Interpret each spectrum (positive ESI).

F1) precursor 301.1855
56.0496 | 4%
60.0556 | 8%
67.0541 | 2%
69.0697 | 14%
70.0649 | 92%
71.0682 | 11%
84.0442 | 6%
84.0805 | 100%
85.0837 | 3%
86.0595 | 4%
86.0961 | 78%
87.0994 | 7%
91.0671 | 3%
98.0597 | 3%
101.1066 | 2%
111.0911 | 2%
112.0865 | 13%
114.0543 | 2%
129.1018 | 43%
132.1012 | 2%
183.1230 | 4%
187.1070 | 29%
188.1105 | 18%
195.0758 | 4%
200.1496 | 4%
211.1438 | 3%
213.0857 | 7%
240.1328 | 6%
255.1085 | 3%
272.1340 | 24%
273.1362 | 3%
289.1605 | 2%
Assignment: Small ions: 129.1018 C6H13N2O+, 112.0865 C5H10N3+, 86.0961 C5H12N+, 84.0805 C5H10N+, 84.0442 C4H6NO+, 70.0649 C4H8N+, 69.0697 C5H9+. Commonly read as 86.0961 (leucine or isoleucine immonium), 84.0805 (lysine or pipecolate immonium), 70.0649 (proline immonium), though other structures fit. Retention time: 3.1 min.

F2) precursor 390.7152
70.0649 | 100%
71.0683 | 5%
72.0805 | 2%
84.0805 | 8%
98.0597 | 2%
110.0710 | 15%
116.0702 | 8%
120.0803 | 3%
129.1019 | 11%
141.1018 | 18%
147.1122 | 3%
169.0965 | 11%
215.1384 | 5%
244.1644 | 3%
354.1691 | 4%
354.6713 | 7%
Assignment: Small ions: 141.1018 C7H13N2O+, 129.1019 C6H13N2O+, 116.0702 C5H10NO2+, 110.0710 C5H8N3+, 84.0805 C5H10N+, 70.0649 C4H8N+. Commonly read as 110.0710 (histidine immonium), 70.0649 (proline immonium), though other structures fit. Retention time: 3.1 min.

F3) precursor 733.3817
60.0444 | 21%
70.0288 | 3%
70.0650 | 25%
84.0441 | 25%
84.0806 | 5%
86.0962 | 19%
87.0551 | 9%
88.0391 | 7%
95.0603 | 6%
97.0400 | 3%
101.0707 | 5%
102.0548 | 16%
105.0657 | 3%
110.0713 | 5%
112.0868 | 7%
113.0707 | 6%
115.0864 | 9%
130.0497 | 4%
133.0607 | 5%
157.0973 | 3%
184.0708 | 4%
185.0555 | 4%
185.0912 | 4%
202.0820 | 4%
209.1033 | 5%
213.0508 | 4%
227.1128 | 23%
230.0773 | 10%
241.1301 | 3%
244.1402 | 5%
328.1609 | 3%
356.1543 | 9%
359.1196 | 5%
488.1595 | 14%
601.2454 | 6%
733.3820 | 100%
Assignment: Ion C29H53N10O12+, likely [M+H]+ of C29H52N10O12; structure open. A better scan would help confirm this. Retention time: 2.9 min.

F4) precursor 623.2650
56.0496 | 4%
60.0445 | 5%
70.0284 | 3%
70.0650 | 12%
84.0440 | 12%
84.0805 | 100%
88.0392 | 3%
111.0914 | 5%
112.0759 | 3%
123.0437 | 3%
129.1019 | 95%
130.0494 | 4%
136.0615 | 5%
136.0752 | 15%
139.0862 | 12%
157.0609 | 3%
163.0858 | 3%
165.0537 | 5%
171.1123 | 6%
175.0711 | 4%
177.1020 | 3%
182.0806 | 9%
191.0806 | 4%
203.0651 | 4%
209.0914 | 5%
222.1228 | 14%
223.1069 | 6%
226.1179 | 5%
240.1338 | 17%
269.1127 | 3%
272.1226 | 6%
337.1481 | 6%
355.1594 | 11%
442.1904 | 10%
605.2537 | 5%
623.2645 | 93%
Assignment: Ion C27H39N6O11+, likely [M+H]+ of C27H38N6O11; structure open. Retention time: 2.9 min.
Structure candidates for C27H38N6O11 [M+H]+, most likely first: NCCCCC(NC(=O)C1CCC(=O)N1)C(=O)NC(CC(=O)O)C(=O)NC(CO)C(=O)NC(Cc1ccc(O)cc1)C(=O)O (in silico), p=20%; not listed, p=80%

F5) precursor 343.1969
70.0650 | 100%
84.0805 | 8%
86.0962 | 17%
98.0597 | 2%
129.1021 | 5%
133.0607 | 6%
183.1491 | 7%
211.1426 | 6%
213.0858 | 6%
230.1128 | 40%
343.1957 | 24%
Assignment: [M+H]+ of C15H26N4O5; a weak lead is Ile-Pro-Asn, CCC(C)C(N)C(=O)N1CCCC1C(=O)NC(CC(N)=O)C(=O)O or something close to it. Retention time: 2.9 min.
Structure candidates for C15H26N4O5 [M+H]+, most likely first: Leu-Pro-Asn, CC(C)CC(N)C(=O)N1CCCC1C(=O)NC(CC(N)=O)C(=O)O, p=7%; Ile-Pro-Asn, CCC(C)C(N)C(=O)N1CCCC1C(=O)NC(CC(N)=O)C(=O)O, p=4%; not listed, p=89%

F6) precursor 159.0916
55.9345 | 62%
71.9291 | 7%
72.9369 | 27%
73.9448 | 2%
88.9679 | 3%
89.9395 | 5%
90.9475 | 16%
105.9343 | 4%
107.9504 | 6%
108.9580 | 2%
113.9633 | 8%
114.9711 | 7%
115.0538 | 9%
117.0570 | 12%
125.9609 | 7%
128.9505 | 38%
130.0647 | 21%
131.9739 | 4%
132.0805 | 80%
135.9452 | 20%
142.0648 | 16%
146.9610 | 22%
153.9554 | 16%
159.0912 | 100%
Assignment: Losses from the precursor: NH3 to 142.0648, HCN to 132.0805. Tentative composition C10H11N2+. Retention time: 2.9 min.

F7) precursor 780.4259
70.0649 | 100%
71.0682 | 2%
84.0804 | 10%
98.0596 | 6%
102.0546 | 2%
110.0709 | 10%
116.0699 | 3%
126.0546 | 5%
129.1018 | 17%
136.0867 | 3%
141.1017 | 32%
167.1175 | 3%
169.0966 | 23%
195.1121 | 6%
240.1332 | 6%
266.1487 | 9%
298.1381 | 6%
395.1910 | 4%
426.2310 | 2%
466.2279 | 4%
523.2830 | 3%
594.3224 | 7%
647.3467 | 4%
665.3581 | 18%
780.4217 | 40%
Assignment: Small ions: 169.0966 C8H13N2O2+, 141.1017 C7H13N2O+, 129.1018 C6H13N2O+, 126.0546 C6H8NO2+, 110.0709 C5H8N3+, 98.0596 C5H8NO+, 84.0804 C5H10N+, 70.0649 C4H8N+. Commonly read as 70.0649 (proline immonium), though other structures fit. Retention time: 3.1 min.

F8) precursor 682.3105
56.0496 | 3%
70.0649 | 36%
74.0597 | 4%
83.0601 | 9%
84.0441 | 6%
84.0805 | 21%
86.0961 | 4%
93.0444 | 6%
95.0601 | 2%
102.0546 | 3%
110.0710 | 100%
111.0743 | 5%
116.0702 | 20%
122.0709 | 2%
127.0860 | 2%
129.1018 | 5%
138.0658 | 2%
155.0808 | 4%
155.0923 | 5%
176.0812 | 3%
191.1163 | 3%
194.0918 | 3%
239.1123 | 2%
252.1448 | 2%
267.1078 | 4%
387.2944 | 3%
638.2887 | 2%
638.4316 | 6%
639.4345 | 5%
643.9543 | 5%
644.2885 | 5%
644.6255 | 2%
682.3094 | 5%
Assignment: Small ions: 116.0702 C5H10NO2+, 110.0710 C5H8N3+, 93.0444 C5H5N2+, 84.0805 C5H10N+, 84.0441 C4H6NO+, 83.0601 C4H7N2+, 70.0649 C4H8N+. Commonly read as 110.0710 (histidine immonium), 84.0805 (lysine or pipecolate immonium), 70.0649 (proline immonium), though other structures fit. Retention time: 3.0 min.

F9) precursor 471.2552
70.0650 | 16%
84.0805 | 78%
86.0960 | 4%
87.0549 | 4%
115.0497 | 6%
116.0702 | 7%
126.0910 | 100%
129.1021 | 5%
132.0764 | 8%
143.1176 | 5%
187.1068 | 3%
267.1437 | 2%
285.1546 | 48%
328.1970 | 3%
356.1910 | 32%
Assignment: Ion C20H35N6O7+, likely [M+H]+ of C20H34N6O7; structure open. Retention time: 3.0 min.

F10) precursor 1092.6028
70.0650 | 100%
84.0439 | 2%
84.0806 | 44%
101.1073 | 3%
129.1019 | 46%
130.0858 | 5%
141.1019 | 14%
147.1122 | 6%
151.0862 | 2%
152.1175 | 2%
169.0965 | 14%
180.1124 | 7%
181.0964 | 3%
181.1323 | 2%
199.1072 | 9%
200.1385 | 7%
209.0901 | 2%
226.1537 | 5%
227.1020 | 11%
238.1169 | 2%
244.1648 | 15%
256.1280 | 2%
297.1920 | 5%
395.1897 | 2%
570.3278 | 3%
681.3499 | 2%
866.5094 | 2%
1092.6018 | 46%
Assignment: Small ions: 147.1122 C6H15N2O2+, 141.1019 C7H13N2O+, 129.1019 C6H13N2O+, 84.0806 C5H10N+, 70.0650 C4H8N+. Commonly read as 84.0806 (lysine or pipecolate immonium), 70.0650 (proline immonium), though other structures fit. Retention time: 2.9 min.

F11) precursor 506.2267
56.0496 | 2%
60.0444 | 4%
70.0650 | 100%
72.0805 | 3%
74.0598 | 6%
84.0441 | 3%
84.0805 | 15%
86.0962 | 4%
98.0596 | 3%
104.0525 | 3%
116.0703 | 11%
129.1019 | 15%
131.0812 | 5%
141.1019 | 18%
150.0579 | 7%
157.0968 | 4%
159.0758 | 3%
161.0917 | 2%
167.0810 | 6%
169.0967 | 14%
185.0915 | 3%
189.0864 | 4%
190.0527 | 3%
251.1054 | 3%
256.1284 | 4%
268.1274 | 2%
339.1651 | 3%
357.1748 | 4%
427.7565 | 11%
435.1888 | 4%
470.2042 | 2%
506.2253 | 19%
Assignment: Ion C20H36N5O8S+, likely [M+H]+ of C20H35N5O8S; structure open. Retention time: 3.0 min.
Structure candidates for C20H35N5O8S [M+H]+, most likely first: CSCCC(NC(=O)C(NC(=O)C(CO)NC(=O)C1CCCN1C(=O)C(C)N)C(C)O)C(=O)O (in silico), p=19%; not listed, p=81%

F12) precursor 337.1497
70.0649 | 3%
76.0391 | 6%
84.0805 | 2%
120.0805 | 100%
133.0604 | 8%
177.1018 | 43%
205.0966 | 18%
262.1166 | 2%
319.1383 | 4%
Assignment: [M+H]+ of C15H20N4O5; a weak lead is NCC(=O)NC(Cc1ccccc1)C(=O)NCC(=O)NCC(=O)O or something close to it. Retention time: 3.0 min.
Structure candidates for C15H20N4O5 [M+H]+, most likely first: NCC(=O)NC(Cc1ccccc1)C(=O)NCC(=O)NCC(=O)O, p=68%; not listed, p=32%

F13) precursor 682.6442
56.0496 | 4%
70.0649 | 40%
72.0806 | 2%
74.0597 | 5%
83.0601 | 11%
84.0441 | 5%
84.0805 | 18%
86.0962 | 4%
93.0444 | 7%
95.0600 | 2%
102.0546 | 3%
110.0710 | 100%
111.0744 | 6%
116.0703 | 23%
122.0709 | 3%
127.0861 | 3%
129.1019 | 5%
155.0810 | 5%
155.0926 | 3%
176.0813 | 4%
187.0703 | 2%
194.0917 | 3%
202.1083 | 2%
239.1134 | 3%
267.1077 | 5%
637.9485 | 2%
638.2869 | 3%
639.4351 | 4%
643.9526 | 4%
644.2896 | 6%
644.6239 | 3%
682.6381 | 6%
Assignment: Small ions: 116.0703 C5H10NO2+, 110.0710 C5H8N3+, 93.0444 C5H5N2+, 84.0805 C5H10N+, 83.0601 C4H7N2+, 70.0649 C4H8N+. Commonly read as 110.0710 (histidine immonium), 84.0805 (lysine or pipecolate immonium), 70.0649 (proline immonium), though other structures fit. Ranked ion formulas (unconfirmed): C41H84N3O4+ (79% of fragment height). Retention time: 3.0 min.

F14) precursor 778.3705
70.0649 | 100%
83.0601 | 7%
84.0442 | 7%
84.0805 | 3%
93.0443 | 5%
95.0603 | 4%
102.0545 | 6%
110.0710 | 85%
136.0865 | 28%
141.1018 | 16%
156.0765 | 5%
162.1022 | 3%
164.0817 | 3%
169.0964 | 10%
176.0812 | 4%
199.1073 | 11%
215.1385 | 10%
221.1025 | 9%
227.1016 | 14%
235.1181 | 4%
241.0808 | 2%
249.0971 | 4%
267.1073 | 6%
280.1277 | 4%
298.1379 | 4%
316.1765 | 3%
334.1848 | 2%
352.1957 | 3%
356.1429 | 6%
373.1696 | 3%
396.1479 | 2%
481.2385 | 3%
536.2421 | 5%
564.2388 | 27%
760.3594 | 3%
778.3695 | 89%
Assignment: Ion C34H52N9O12+, likely [M+H]+ of C34H51N9O12; structure open. Retention time: 3.1 min.

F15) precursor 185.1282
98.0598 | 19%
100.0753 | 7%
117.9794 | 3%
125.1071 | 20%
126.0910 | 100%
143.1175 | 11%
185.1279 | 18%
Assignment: Losses from the precursor: C2H2O to 143.1175, C2H4O2 to 125.1071. Likely N-[3-(2-oxopyrrolidin-1-yl)propyl]acetamide, CC(=O)NCCCN1CCCC1=O (C9H16N2O2, [M+H]+). Likely class: Pyrrolidines. Retention time: 3.1 min.
Structure candidates for C9H16N2O2 [M+H]+, most likely first: N-[3-(2-oxopyrrolidin-1-yl)propyl]acetamide, CC(=O)NCCCN1CCCC1=O, p=77%; not listed, p=23%

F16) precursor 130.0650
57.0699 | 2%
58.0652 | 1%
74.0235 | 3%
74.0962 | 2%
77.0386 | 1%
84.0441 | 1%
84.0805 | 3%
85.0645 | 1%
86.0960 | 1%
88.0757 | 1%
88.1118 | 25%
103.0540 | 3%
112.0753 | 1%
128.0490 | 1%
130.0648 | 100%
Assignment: Losses from the precursor: HCN to 103.0540. Tentative composition C9H8N+. Possibly formed in the source. Retention time: 2.9 min.

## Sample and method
Sample origin: Homo sapiens
Instrument: Q Exactive
Sample: clinical group: cystic fibrosis; treatment: before Trikafta
Dataset: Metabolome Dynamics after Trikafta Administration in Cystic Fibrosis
